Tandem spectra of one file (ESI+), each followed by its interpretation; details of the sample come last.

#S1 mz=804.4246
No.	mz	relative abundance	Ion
1	147.1142	4
2	159.0923	9	C10H11N2+
3	234.1476	6	C12H18N4O+•
4	313.1888	7	C15H21N8+
5	331.1594	5	C12H27O10+
6	331.1974	42	C14H27N4O5+
7	332.2035	12
8	369.1901	6
9	418.2258	17	C12H32N7O9+
10	419.2291	6
11	604.3120	7
12	786.4498	4
13	787.4377	4
14	804.4268	100	precursor
Call: Ion formula probably C37H58N9O11+. Estimated probability 0.59. tR 2.6 min.

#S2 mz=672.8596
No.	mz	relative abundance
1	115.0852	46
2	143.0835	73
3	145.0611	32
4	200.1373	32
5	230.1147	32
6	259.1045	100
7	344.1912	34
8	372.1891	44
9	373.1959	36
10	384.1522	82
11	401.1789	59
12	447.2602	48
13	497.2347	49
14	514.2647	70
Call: By mass alone: 145.0611 C5H9N2O3+. tR 2.8 min.

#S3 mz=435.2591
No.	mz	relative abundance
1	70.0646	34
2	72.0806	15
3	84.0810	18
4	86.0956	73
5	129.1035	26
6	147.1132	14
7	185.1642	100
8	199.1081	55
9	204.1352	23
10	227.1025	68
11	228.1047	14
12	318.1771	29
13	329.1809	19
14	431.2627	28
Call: By mass alone: 147.1132 C6H15N2O2+, 84.0810 C5H10N+, 72.0806 C4H10N+, 70.0646 C4H8N+. Possible markers: 84.0810 (lysine or pipecolate immonium), 70.0646 (proline immonium). tR 2.9 min.

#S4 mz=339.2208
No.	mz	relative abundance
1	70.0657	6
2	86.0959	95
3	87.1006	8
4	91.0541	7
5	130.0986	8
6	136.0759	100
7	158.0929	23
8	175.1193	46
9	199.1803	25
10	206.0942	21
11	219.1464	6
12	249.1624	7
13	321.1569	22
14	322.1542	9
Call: By mass alone: 136.0759 C8H10NO+, 91.0541 C7H7+, 70.0657 C4H8N+. Possible markers: 136.0759 (tyrosine immonium). tR 3.1 min.

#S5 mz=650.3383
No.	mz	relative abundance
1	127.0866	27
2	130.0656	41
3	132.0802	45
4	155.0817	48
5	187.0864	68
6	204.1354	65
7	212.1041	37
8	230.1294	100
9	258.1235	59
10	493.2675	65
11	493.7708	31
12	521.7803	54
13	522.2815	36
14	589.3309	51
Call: By mass alone: 155.0817 C7H11N2O2+, 130.0656 C9H8N+, 127.0866 C6H11N2O+. Possible markers: 130.0656 (indole methylene). tR 3.1 min.

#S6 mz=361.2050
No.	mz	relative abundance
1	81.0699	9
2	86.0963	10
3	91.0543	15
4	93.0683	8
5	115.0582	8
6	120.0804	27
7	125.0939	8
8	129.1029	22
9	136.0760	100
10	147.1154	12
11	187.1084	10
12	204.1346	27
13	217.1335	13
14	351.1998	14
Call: By mass alone: 136.0760 C8H10NO+, 129.1029 C6H13N2O+, 120.0804 C8H10N+, 91.0543 C7H7+, 86.0963 C5H12N+, 81.0699 C6H9+. Possible markers: 136.0760 (tyrosine immonium), 120.0804 (phenylalanine immonium), 91.0543 (benzyl or tropylium). tR 3.1 min.

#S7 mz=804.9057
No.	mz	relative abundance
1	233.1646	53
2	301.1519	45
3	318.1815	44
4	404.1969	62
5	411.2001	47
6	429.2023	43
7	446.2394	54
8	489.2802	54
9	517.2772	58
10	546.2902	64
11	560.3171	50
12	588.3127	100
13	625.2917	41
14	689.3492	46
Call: Unknown. tR 3.2 min.

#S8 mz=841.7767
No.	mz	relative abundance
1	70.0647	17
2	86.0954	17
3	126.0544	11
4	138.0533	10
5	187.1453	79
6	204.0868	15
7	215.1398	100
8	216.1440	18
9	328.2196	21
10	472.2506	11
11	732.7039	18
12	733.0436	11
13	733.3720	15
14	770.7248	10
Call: By mass alone: 70.0647 C4H8N+. Possible markers: 70.0647 (proline immonium). tR 3.6 min.

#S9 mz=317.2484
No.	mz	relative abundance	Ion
1	131.0844	18
2	145.1027	26
3	147.1172	26	C11H15+
4	159.1176	19	C12H15+
5	161.1333	30	C12H17+
6	173.1317	30	C13H17+
7	185.1324	18	C14H17+
8	187.1499	22
9	199.1477	20	C15H19+
10	201.1642	26	C15H21+
11	255.2115	30	C19H27+
12	281.2265	68	C21H29+
13	299.2370	100	C21H31O+
14	300.2389	23
Call: Likely formula C21H32O2 ([M+H]+, ion C21H33O2+). Estimated probability 0.88. tR 4.7 min.
Possible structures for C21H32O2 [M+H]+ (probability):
  5beta-pregnan-3,20-dione, CC(=O)C1CCC2C3CCC4CC(=O)CCC4(C)C3CCC12C, p=0.21
  CC1OCC23CCC4C(CC=C5CC(O)CCC54C)C2CCC13, p=0.04
  CC(=O)C1CCC2C3CC=C4CC(O)CC(C)C4C3CCC12C, p=0.03
  CC(=O)C1CCC2(C)C(CCC3C4CCC(=O)C4(C)CCC32)C1, p=0.03
  something else, p=0.69

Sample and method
Sample origin: Acinonyx jubatus
MS platform: maXis
Material: feces
Extract: 50% methanol
Method: C18 UHPLC, maXis Q-TOF, positive mode
Treatment: diet transition phase 2
Title: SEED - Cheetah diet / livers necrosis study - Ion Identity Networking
Keywords: cheetah, liver, diet, food, fecal
